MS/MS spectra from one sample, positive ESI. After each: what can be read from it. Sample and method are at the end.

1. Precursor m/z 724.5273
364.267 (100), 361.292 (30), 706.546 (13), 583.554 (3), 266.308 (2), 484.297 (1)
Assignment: Ion formula probably C41H75NO7P+. A better scan would help confirm this. It comes off at 20.1 min.

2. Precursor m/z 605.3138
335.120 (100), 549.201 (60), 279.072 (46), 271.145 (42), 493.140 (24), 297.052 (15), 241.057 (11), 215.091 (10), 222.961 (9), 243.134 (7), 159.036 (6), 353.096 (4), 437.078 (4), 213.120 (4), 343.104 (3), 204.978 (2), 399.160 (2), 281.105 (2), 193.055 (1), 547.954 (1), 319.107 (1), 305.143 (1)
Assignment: The ion is C33H51O6P2+. A better scan would help confirm this. It comes off at 20.3 min.

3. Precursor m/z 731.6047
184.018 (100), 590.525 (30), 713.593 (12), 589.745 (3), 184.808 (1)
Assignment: Ion formula probably C41H84N2O6P+. A better scan would help confirm this. It comes off at 20.4 min.

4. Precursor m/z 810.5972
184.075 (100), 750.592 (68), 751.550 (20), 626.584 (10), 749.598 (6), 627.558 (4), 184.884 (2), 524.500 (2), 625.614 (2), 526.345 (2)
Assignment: A weak lead: PC 38:4, C46H84NO8P, [M+H]+. A better scan would help confirm this. It comes off at 20.5 min.
Assigned peaks: 184.075 = C12H10NO+; 750.592 = C45H83O6P+•; 751.550 = C43H78NO7P+•

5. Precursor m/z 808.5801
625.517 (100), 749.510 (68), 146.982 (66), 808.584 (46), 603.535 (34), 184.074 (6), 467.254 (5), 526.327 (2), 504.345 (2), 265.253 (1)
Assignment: Ion formula probably C44H84NNaO8P+. It comes off at 20.6 min.
Assigned peaks: 146.982 = C2H5NaO4P+; 467.254 = C23H41NaO6P+; 603.535 = C39H71O4+; 749.510 = C41H75NaO8P+ (C3H9N lost); 808.584 = C44H84NNaO8P+ (precursor)

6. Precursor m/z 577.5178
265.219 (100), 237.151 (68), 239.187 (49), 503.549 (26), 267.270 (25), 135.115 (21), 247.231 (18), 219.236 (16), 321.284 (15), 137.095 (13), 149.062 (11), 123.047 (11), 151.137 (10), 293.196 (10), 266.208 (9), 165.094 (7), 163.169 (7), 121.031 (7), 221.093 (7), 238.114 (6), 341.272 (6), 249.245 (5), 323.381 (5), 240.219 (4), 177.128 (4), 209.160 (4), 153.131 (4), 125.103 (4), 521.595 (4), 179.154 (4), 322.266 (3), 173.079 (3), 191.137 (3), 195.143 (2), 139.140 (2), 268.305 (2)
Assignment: The ion is C37H69O4+. A better scan would help confirm this. It comes off at 20.9 min.

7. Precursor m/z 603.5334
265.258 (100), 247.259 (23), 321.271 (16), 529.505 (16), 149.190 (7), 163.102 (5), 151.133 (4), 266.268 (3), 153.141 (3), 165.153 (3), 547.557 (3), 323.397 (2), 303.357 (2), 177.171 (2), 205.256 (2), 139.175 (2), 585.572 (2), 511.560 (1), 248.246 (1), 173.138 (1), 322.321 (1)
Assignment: The ion is C39H71O4+. A better scan would help confirm this. Some main peaks are unassigned, so the spectrum may be mixed. It comes off at 21.0 min.

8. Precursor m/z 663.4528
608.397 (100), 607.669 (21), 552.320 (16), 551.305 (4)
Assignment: [M+H]+ of C42H63O4P, probably Tris(2,4-di-tert-butylphenyl)phosphate, CC(C)(C)c1ccc(OP(=O)(Oc2ccc(C(C)(C)C)cc2C(C)(C)C)Oc2ccc(C(C)(C)C)cc2C(C)(C)C)c(C(C)(C)C)c1. Class: Organic phosphoric acids and derivatives. A better scan would help confirm this. It comes off at 21.1 min.
Assigned peaks: 608.397 = C38H57O4P+•
Structure candidates for C42H63O4P [M+H]+, most likely first: 77% Tris(2,4-di-tert-butylphenyl)phosphate, CC(C)(C)c1ccc(OP(=O)(Oc2ccc(C(C)(C)C)cc2C(C)(C)C)Oc2ccc(C(C)(C)C)cc2C(C)(C)C)c(C(C)(C)C)c1; 23% other

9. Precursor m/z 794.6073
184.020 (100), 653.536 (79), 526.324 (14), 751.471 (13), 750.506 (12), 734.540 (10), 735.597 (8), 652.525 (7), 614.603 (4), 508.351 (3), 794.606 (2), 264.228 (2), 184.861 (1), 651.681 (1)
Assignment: Ion formula probably C46H85NO7P+. A better scan would help confirm this. Some main peaks are unassigned, so the spectrum may be mixed. It comes off at 21.4 min.

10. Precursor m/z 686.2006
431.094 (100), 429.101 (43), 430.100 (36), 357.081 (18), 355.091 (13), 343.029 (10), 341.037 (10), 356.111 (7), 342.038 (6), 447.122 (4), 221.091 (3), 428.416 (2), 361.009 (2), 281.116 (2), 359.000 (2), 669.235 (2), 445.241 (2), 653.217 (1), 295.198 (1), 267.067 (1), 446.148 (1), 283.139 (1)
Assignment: Reads as siloxane background ion. A better scan would help confirm this. It comes off at 21.6 min.

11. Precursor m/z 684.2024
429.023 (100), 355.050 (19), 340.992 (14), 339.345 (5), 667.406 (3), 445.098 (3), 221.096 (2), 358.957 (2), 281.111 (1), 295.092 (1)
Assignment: Reads as siloxane background ion. A better scan would help confirm this. It comes off at 21.7 min.

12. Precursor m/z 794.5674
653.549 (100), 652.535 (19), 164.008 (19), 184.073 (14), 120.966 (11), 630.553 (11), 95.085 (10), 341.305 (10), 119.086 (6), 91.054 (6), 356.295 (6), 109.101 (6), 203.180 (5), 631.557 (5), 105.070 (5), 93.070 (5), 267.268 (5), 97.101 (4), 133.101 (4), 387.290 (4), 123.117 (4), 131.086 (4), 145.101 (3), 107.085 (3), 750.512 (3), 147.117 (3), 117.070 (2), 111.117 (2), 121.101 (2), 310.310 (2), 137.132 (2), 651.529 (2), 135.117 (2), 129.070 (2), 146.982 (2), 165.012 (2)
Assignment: Ion formula probably C45H81NO8P+. A better scan would help confirm this. It comes off at 21.7 min.
Assigned peaks: 91.054 = C7H7+; 93.070 = C7H9+; 95.085 = C7H11+; 97.101 = C7H13+; 105.070 = C8H9+; 109.101 = C8H13+; 119.086 = C9H11+; 133.101 = C10H13+; 184.073 = C5H15NO4P+; 203.180 = C15H23+; 267.268 = C18H35O+; 341.305 = C21H41O3+; 356.295 = C24H38NO+; 653.549 = C43H73O4+

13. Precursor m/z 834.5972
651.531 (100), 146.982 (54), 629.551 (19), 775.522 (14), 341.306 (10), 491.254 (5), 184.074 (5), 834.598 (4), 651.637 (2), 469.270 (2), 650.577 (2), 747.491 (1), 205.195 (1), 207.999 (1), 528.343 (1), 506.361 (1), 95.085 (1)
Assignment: Ion formula probably C46H86NNaO8P+. It comes off at 21.8 min.
Assigned peaks: 146.982 = C2H5NaO4P+; 341.306 = C21H41O3+; 491.254 = C25H41NaO6P+; 775.522 = C43H77NaO8P+ (C3H9N lost); 834.598 = C46H86NNaO8P+ (precursor)

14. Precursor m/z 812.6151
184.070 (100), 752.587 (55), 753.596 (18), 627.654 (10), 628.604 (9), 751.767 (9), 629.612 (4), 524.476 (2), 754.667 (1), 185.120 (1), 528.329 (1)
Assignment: The ion is C46H87NO8P+. A better scan would help confirm this. It comes off at 21.8 min.

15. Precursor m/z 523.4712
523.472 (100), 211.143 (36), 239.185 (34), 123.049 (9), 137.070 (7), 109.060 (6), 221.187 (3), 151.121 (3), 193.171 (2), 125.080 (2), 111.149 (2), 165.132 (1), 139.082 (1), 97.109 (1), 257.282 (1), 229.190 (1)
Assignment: The ion is C33H63O4+. A better scan would help confirm this. It comes off at 21.9 min.

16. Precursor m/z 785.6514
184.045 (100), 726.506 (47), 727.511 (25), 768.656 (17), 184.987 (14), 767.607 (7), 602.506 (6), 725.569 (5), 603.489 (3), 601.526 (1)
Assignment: Ion formula probably C45H90N2O6P+. It comes off at 21.9 min.
Assigned peaks: 184.987 = C6H4NO4P+•

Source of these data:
Sample origin: Homo sapiens
Instrument: LTQ Orbitrap Velos
Sample: strain: Huh7 cell line; time: 24 h post infection; method: positive ion mode lipidomics, LC-MS/MS; treatment: mock infection; material: cultured cells (lipid extract)
Project: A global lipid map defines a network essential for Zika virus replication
Keywords: lipidomics, Zika virus
Repository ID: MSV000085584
